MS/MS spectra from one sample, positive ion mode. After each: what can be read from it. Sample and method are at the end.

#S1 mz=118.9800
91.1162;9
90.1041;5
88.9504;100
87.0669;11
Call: Reads as inorganic or metal-containing ion. A better scan would help confirm this. RT 10.6 min.

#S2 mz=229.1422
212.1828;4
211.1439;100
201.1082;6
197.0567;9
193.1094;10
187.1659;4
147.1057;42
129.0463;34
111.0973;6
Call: Tentative composition C12H21O4+. A better scan would help confirm this. Some main peaks are unassigned, so the spectrum may be mixed. RT 10.6 min.

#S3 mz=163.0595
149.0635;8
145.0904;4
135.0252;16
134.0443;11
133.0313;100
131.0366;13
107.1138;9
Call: Tentative composition C6H11O5+. A better scan would help confirm this. Some main peaks are unassigned, so the spectrum may be mixed. RT 10.6 min.

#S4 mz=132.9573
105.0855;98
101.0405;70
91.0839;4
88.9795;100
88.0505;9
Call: Reads as inorganic or metal-containing ion. A better scan would help confirm this. RT 10.6 min.

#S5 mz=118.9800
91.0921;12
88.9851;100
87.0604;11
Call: Reads as inorganic or metal-containing ion. A better scan would help confirm this. RT 10.6 min.

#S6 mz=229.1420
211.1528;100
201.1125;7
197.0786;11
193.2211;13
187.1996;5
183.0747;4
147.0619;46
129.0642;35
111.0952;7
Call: Ion formula C12H21O4+; adduct and structure open. A better scan would help confirm this. Some main peaks are unassigned, so the spectrum may be mixed. RT 10.6 min.

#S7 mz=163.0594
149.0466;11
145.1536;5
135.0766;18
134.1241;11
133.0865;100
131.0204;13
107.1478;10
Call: Tentative composition C6H11O5+. A better scan would help confirm this. Some main peaks are unassigned, so the spectrum may be mixed. RT 10.6 min.

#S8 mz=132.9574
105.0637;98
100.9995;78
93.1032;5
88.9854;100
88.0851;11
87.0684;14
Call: Reads as inorganic or metal-containing ion. A better scan would help confirm this. RT 10.7 min.

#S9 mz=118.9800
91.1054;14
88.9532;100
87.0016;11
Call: Reads as inorganic or metal-containing ion. A better scan would help confirm this. RT 10.7 min.

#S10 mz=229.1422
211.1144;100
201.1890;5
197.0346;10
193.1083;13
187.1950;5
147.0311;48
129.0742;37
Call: Tentative composition C12H21O4+. A better scan would help confirm this. Some main peaks are unassigned, so the spectrum may be mixed. RT 10.7 min.

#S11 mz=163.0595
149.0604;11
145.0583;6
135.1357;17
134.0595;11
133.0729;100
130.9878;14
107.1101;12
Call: Tentative composition C6H11O5+. A better scan would help confirm this. Some main peaks are unassigned, so the spectrum may be mixed. RT 10.7 min.

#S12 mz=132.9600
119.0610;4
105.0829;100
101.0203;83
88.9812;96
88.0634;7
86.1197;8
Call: Reads as inorganic or metal-containing ion. A better scan would help confirm this. RT 10.7 min.

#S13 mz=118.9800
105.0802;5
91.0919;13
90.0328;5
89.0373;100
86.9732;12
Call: Reads as inorganic or metal-containing ion. A better scan would help confirm this. RT 10.7 min.

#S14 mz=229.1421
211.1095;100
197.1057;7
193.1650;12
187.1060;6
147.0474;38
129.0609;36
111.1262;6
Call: Tentative composition C12H21O4+. A better scan would help confirm this. Some main peaks are unassigned, so the spectrum may be mixed. RT 10.7 min.

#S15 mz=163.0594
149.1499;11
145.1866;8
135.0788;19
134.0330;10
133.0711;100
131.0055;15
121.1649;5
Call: Tentative composition C6H11O5+. A better scan would help confirm this. Some main peaks are unassigned, so the spectrum may be mixed. RT 10.7 min.

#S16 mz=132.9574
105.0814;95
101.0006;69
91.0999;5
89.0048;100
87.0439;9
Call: Reads as inorganic or metal-containing ion. A better scan would help confirm this. RT 10.7 min.

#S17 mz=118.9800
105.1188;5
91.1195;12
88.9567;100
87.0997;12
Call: Reads as inorganic or metal-containing ion. A better scan would help confirm this. RT 10.7 min.

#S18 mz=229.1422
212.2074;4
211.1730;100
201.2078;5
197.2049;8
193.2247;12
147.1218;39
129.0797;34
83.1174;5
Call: Tentative composition C12H21O4+. A better scan would help confirm this. Some main peaks are unassigned, so the spectrum may be mixed. RT 10.7 min.

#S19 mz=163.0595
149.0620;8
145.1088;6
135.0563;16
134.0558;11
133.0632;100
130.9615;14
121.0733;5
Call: Tentative composition C6H11O5+. A better scan would help confirm this. Some main peaks are unassigned, so the spectrum may be mixed. RT 10.7 min.

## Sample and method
Sample origin: Homo sapiens
Instrument: LTQ Orbitrap Velos (Thermo Scientific)
Material: maternal plasma
Dataset: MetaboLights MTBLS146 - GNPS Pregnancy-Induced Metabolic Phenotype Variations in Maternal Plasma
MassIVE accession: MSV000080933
